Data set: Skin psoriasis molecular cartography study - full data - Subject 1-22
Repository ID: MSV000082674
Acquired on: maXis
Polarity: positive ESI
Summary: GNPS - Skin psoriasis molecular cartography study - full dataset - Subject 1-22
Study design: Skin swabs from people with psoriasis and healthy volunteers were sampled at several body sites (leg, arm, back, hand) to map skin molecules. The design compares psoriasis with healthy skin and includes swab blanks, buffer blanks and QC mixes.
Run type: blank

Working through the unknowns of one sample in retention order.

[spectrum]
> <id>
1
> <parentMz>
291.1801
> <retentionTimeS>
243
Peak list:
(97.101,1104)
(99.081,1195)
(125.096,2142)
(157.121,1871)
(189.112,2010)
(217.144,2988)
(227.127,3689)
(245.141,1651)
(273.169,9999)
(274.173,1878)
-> The ion is C14H27O6+. A better scan would help confirm this.
Peak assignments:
- 273.169: C14H25O5+ (H2O lost)
- 227.127: C12H19O4+ (C2H8O2 lost)
- 217.144: C11H21O4+ (C3H6O2 lost)
- 189.112: C9H17O4+ (C5H10O2 lost)
- 157.121: C9H17O2+ (C5H10O4 lost)
- 125.096: C8H13O+ (C6H14O5 lost)
- 99.081: C6H11O+ (C8H16O5 lost)
- 97.101: C7H13+ (C7H14O6 lost)

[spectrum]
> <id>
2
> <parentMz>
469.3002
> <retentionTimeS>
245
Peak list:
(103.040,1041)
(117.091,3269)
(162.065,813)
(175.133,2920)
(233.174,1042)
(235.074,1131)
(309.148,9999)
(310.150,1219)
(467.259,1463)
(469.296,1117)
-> Tentative composition C22H45O10+. A better scan would help confirm this. Much of the strong signal is not assigned to this ion.

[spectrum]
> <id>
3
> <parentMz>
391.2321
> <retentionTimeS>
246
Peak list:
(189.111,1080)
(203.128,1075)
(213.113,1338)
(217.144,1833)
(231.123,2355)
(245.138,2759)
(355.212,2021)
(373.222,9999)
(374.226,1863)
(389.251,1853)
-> Tentative composition C19H35O8+.
Peak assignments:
- 373.222: C19H33O7+ (H2O lost)
- 355.212: C19H31O6+ (2 H2O lost)
- 245.138: C12H21O5+ (C7H14O3 lost)
- 231.123: C11H19O5+ (C8H16O3 lost)
- 217.144: C11H21O4+ (C8H14O4 lost)
- 213.113: C11H17O4+ (C8H18O4 lost)
- 203.128: C10H19O4+ (C9H16O4 lost)
- 189.111: C9H17O4+

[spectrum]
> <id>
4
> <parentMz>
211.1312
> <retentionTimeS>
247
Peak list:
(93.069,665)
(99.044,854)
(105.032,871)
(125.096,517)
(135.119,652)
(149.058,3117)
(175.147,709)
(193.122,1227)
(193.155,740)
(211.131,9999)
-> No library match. Ranked ion formulas (unconfirmed): C12H19O3+ (score 0.80, explains 52%). If C12H19O3+: assigned ions: 193.122 C12H17O2+, 149.058 C9H9O2+, 125.096 C8H13O+, 105.032 C7H5O+, 99.044 C5H7O2+, 93.069 C7H9+.

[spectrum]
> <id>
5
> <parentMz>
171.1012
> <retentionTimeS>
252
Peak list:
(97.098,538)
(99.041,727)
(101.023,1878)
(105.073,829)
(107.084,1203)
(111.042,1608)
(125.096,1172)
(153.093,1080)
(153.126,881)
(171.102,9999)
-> C9H15O3+; most likely C9H14O3 as [M+H]+. No structure assigned.

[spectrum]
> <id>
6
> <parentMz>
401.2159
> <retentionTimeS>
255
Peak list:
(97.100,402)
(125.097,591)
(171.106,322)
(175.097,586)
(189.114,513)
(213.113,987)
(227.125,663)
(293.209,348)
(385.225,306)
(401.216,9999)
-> Tentative composition C20H33O8+. Another ion of the same compound would help confirm this.

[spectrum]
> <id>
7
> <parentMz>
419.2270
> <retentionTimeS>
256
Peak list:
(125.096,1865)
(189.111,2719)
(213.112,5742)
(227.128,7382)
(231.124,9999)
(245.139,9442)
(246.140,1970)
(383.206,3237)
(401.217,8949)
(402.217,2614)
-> Tentative composition C20H35O9+.
Peak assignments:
- 401.217: C20H33O8+ (H2O lost)
- 383.206: C20H31O7+ (2 H2O lost)
- 245.139: C12H21O5+ (C8H14O4 lost)
- 231.124: C11H19O5+ (C9H16O4 lost)
- 227.128: C12H19O4+ (C8H16O5 lost)
- 213.112: C11H17O4+
- 189.111: C9H17O4+
- 125.096: C8H13O+

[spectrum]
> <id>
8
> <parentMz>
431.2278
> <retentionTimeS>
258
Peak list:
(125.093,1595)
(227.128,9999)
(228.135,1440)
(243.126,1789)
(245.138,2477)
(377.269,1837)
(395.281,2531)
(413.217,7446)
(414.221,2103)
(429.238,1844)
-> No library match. Ranked ion formulas (unconfirmed): C22H31N4O5+ (score 0.28, explains 56%). Neutral losses: H2O to 413.217.

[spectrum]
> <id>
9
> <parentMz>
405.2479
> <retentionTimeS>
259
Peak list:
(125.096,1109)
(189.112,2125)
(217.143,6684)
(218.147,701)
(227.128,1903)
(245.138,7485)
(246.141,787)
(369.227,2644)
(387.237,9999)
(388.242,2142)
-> Tentative composition C20H37O8+.
Peak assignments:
- 387.237: C20H35O7+ (H2O lost)
- 369.227: C20H33O6+ (2 H2O lost)
- 245.138: C12H21O5+ (C8H16O3 lost)
- 227.128: C12H19O4+ (C8H18O4 lost)
- 217.143: C11H21O4+ (C9H16O4 lost)
- 189.112: C9H17O4+
- 125.096: C8H13O+

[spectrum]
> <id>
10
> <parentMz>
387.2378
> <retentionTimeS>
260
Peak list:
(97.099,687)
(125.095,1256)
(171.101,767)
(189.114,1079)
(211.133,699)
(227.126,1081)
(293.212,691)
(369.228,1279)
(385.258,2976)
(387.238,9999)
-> Tentative composition C20H35O7+. A better scan would help confirm this.

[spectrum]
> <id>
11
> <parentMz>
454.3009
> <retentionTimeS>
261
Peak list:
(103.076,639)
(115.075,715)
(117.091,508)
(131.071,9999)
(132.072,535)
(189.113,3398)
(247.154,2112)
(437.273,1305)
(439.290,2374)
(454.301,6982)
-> C21H44NO9+; most likely C21H40O9 as [M+NH4]+. No structure assigned.
Peak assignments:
- 454.301: C21H44NO9+ (precursor)
- 437.273: C21H41O9+ (NH3 lost)
- 247.154: C12H23O5+
- 189.113: C9H17O4+
- 131.071: C6H11O3+
- 117.091: C6H13O2+
- 115.075: C6H11O2+
- 103.076: C5H11O2+

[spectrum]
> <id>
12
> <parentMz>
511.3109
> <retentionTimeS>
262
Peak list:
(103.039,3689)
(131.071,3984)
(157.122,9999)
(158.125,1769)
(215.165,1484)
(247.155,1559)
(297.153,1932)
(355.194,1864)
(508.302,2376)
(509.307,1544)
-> C24H47O11+; most likely C24H46O11 as [M+H]+. No structure assigned.
Peak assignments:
- 355.194: C15H31O9+ (C9H16O2 lost)
- 297.153: C12H25O8+
- 247.155: C12H23O5+
- 215.165: C12H23O3+
- 157.122: C9H17O2+
- 131.071: C6H11O3+
- 103.039: C4H7O3+

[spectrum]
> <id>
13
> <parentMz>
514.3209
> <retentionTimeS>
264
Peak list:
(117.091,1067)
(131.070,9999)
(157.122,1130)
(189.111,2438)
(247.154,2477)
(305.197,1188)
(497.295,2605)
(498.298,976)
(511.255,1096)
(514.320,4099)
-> Tentative composition C23H48NO11+. The call may need more than this one scan.
Peak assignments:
- 514.320: C23H48NO11+ (precursor)
- 497.295: C23H45O11+ (NH3 lost)
- 305.197: C15H29O6+
- 247.154: C12H23O5+
- 189.111: C9H17O4+
- 157.122: C9H17O2+
- 131.070: C6H11O3+
- 117.091: C6H13O2+

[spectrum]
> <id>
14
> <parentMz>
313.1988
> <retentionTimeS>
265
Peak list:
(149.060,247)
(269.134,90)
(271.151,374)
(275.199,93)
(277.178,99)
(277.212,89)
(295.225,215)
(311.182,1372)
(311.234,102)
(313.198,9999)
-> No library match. No confident formula. Neutral losses: C3H6 to 271.151.

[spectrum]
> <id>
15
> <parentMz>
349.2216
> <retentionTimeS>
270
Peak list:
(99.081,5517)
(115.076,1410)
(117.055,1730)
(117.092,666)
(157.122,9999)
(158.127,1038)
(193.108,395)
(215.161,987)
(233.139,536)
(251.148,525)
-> Tentative composition C17H33O7+.
Peak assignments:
- 251.148: C11H23O6+ (C6H10O lost)
- 233.139: C11H21O5+ (C6H12O2 lost)
- 157.122: C9H17O2+ (C8H16O5 lost)
- 117.092: C6H13O2+
- 117.055: C5H9O3+
- 115.076: C6H11O2+
- 99.081: C6H11O+

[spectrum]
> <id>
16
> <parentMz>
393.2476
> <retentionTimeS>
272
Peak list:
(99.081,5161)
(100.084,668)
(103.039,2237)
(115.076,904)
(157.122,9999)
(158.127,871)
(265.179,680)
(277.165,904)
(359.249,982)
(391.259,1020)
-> C19H37O8+; most likely C19H36O8 as [M+H]+. No structure assigned. A better scan would help confirm this.
Peak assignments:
- 277.165: C13H25O6+ (C6H12O2 lost)
- 265.179: C16H25O3+ (C3H12O5 lost)
- 157.122: C9H17O2+
- 115.076: C6H11O2+
- 103.039: C4H7O3+
- 99.081: C6H11O+

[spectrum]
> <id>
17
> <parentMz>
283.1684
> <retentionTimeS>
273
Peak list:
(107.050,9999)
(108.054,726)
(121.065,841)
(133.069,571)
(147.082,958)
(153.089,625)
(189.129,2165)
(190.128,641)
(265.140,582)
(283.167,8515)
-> C19H23O2+; most likely C19H22O2 as [M+H]+. No structure assigned. A better scan would help confirm this.
Peak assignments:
- 283.167: C19H23O2+ (precursor)
- 189.129: C13H17O+ (C6H6O lost)
- 121.065: C8H9O+ (C11H14O lost)
- 107.050: C7H7O+ (C12H16O lost)

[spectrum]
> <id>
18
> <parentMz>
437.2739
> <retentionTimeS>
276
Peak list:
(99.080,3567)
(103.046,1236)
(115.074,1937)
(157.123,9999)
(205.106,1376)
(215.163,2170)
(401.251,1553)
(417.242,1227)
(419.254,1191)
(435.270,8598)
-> C21H41O9+; most likely C21H40O9 as [M+H]+. No structure assigned. A better scan would help confirm this.
Peak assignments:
- 401.251: C21H37O7+ (2 H2O lost)
- 215.163: C12H23O3+
- 205.106: C9H17O5+
- 157.123: C9H17O2+
- 115.074: C6H11O2+
- 99.080: C6H11O+

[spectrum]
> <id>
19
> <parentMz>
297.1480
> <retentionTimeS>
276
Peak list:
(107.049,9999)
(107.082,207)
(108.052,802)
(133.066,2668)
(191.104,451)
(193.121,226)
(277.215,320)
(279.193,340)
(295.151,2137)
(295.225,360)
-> C19H21O3+; most likely C19H20O3 as [M+H]+. No structure assigned. A better scan would help confirm this.
Ranked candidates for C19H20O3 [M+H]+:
- Platyphyllenone, O=C(C=CCCc1ccc(O)cc1)CCc1ccc(O)cc1, p=0.17
- none of these, p=0.83
Peak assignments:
- 133.066: C9H9O+ (C10H12O2 lost)
- 107.049: C7H7O+ (C12H14O2 lost)

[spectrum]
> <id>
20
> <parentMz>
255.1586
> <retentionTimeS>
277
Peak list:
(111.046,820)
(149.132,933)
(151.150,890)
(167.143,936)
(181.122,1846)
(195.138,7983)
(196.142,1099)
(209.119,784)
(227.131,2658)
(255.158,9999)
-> Tentative composition C14H23O4+.
Peak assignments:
- 255.158: C14H23O4+ (precursor)
- 195.138: C12H19O2+ (C2H4O2 lost)
- 181.122: C11H17O2+ (C3H6O2 lost)
- 167.143: C11H19O+ (C3H4O3 lost)
- 149.132: C11H17+ (C3H6O4 lost)

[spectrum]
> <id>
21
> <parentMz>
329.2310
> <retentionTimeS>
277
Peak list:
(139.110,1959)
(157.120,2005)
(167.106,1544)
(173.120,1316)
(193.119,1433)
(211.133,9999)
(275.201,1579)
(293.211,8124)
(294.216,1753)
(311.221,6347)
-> C18H33O5+; most likely C18H32O5 as [M+H]+. No structure assigned.
Peak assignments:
- 311.221: C18H31O4+ (H2O lost)
- 293.211: C18H29O3+ (2 H2O lost)
- 275.201: C18H27O2+ (3 H2O lost)
- 211.133: C12H19O3+ (C6H14O2 lost)
- 167.106: C10H15O2+ (C8H18O3 lost)

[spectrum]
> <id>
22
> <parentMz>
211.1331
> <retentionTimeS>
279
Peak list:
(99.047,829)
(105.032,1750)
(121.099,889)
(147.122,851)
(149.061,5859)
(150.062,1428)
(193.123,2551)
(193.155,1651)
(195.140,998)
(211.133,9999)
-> C12H19O3+; most likely C12H18O3 as [M+H]+. No structure assigned.
Peak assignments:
- 211.133: C12H19O3+ (precursor)
- 193.123: C12H17O2+ (H2O lost)
- 149.061: C9H9O2+ (C3H10O lost)
- 105.032: C7H5O+ (C5H14O2 lost)

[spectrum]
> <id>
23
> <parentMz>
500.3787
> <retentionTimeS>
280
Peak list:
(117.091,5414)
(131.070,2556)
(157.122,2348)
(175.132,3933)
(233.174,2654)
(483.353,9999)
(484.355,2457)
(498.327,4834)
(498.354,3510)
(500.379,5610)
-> [M+NH4]+ of C24H50O9; probably PPG (8), CC(O)COC(C)COC(C)COC(C)COC(C)COC(C)COC(C)COC(C)CO or a near isomer. Likely class: Organooxygen compounds.
Ranked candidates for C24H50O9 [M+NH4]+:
- PPG (8), CC(O)COC(C)COC(C)COC(C)COC(C)COC(C)COC(C)COC(C)CO, p=0.42
- CC(O)COC(C)COC(C)COC(C)COCC(C)OCC(C)OCC(C)OCC(C)O, p=0.08
- OCCCOCCCOCCCOCCCOCCCOCCCOCCCOCCCO, p=0.04
- none of these, p=0.46
Peak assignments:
- 500.379: C24H54NO9+ (precursor)
- 483.353: C24H51O9+ (NH3 lost)
- 233.174: C12H25O4+
- 175.132: C9H19O3+
- 157.122: C9H17O2+
- 131.070: C6H11O3+
- 117.091: C6H13O2+

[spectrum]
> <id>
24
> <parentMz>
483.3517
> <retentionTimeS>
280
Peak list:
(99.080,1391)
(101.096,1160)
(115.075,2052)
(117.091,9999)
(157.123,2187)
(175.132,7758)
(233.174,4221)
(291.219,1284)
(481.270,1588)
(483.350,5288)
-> [M+H]+ of C24H50O9; best candidate, uncertain: PPG (8), CC(O)COC(C)COC(C)COC(C)COC(C)COC(C)COC(C)COC(C)CO. Likely class: Organooxygen compounds.
Ranked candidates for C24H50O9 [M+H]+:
- PPG (8), CC(O)COC(C)COC(C)COC(C)COC(C)COC(C)COC(C)COC(C)CO, p=0.59
- CC(O)COC(C)COC(C)COC(C)COCC(C)OCC(C)OCC(C)OCC(C)O, p=0.06
- OCCCOCCCOCCCOCCCOCCCOCCCOCCCOCCCO, p=0.06
- none of these, p=0.29
Peak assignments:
- 483.350: C24H51O9+ (precursor)
- 233.174: C12H25O4+
- 175.132: C9H19O3+
- 157.123: C9H17O2+
- 117.091: C6H13O2+
- 115.075: C6H11O2+
- 101.096: C6H13O+
- 99.080: C6H11O+

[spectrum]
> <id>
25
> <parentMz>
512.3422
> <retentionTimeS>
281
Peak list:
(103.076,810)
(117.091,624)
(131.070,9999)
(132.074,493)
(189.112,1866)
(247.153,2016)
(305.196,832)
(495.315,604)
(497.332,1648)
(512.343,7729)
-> Tentative composition C24H50NO10+.
Peak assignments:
- 512.343: C24H50NO10+ (precursor)
- 495.315: C24H47O10+ (NH3 lost)
- 305.196: C15H29O6+
- 247.153: C12H23O5+
- 189.112: C9H17O4+
- 131.070: C6H11O3+
- 117.091: C6H13O2+
- 103.076: C5H11O2+

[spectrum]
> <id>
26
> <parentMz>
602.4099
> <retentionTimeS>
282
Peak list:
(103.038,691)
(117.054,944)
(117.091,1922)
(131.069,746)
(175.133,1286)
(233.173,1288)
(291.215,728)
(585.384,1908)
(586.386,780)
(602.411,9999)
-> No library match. No confident formula. Neutral losses: NH3 to 585.384. Fragments with one fitting formula: 117.091 C6H13O2+, 117.054 C5H9O3+.

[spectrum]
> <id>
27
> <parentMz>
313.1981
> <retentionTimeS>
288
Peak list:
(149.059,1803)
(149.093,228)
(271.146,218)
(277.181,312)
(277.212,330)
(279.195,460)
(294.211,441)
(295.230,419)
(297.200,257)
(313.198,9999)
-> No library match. No confident formula.

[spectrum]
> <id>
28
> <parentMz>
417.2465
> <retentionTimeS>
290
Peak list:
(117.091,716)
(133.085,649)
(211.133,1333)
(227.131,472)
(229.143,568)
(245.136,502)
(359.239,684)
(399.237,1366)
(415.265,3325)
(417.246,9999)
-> Tentative composition C21H37O8+. Another ion of the same compound would help confirm this.
Peak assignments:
- 417.246: C21H37O8+ (precursor)
- 399.237: C21H35O7+ (H2O lost)
- 245.136: C12H21O5+ (C9H16O3 lost)
- 229.143: C12H21O4+ (C9H16O4 lost)
- 211.133: C12H19O3+
- 133.085: C6H13O3+
- 117.091: C6H13O2+

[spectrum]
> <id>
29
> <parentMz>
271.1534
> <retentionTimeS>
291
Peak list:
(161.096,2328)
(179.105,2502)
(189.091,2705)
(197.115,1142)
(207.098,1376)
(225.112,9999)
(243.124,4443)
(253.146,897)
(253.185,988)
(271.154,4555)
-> C14H23O5+; most likely C14H22O5 as [M+H]+. No structure assigned.
Peak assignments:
- 271.154: C14H23O5+ (precursor)
- 243.124: C12H19O5+ (C2H4 lost)
- 225.112: C12H17O4+ (C2H6O lost)
- 197.115: C11H17O3+ (C3H6O2 lost)
- 189.091: C12H13O2+ (C2H10O3 lost)
- 179.105: C11H15O2+ (C3H8O3 lost)
- 161.096: C11H13O+ (C3H10O4 lost)

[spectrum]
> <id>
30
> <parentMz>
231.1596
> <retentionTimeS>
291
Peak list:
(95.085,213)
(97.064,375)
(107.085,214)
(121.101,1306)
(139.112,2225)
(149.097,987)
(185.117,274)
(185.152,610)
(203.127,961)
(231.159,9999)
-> [M+H]+ of C12H22O4; best candidate, uncertain: 10-ethoxy-10-oxodecanoic acid, CCOC(=O)CCCCCCCCC(=O)O. Likely class: Fatty Acyls.
Ranked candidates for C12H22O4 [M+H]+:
- 10-ethoxy-10-oxodecanoic acid, CCOC(=O)CCCCCCCCC(=O)O, p=0.61
- Dodecanedioic acid, O=C(O)CCCCCCCCCCC(=O)O, p=0.04
- none of these, p=0.35
Peak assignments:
- 231.159: C12H23O4+ (precursor)
- 203.127: C10H19O4+ (C2H4 lost)
- 185.152: C11H21O2+ (CH2O2 lost)
- 185.117: C10H17O3+ (C2H6O lost)
- 149.097: C10H13O+ (C2H10O3 lost)
- 139.112: C9H15O+ (C3H8O3 lost)
- 121.101: C9H13+ (C3H10O4 lost)
- 107.085: C8H11+ (C4H12O4 lost)
- 97.064: C6H9O+ (C6H14O3 lost)
- 95.085: C7H11+ (C5H12O4 lost)

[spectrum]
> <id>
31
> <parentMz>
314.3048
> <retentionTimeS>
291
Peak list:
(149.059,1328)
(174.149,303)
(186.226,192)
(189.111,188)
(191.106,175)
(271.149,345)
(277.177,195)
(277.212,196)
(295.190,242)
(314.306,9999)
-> Tentative composition C19H40NO2+.

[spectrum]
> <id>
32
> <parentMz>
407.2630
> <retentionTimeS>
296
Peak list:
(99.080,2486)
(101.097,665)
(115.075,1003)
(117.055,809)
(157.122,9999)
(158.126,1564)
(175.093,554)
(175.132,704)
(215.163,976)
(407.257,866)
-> C20H39O8+; most likely C20H38O8 as [M+H]+. No structure assigned.
Peak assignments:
- 215.163: C12H23O3+ (C8H16O5 lost)
- 175.132: C9H19O3+
- 157.122: C9H17O2+
- 117.055: C5H9O3+
- 115.075: C6H11O2+
- 101.097: C6H13O+
- 99.080: C6H11O+

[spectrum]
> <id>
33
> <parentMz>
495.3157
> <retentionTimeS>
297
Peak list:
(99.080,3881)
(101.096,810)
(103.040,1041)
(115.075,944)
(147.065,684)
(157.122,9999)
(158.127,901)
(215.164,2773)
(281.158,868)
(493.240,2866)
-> C24H47O10+; most likely C24H46O10 as [M+H]+. No structure assigned.
Peak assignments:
- 281.158: C12H25O7+
- 215.164: C12H23O3+
- 157.122: C9H17O2+
- 147.065: C6H11O4+
- 115.075: C6H11O2+
- 103.040: C4H7O3+
- 101.096: C6H13O+
- 99.080: C6H11O+

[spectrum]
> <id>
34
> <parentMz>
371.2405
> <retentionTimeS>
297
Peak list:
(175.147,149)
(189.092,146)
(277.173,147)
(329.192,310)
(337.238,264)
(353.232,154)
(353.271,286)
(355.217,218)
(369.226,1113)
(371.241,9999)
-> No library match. No confident formula. Neutral losses: H2O to 353.232, C3H6 to 329.192.
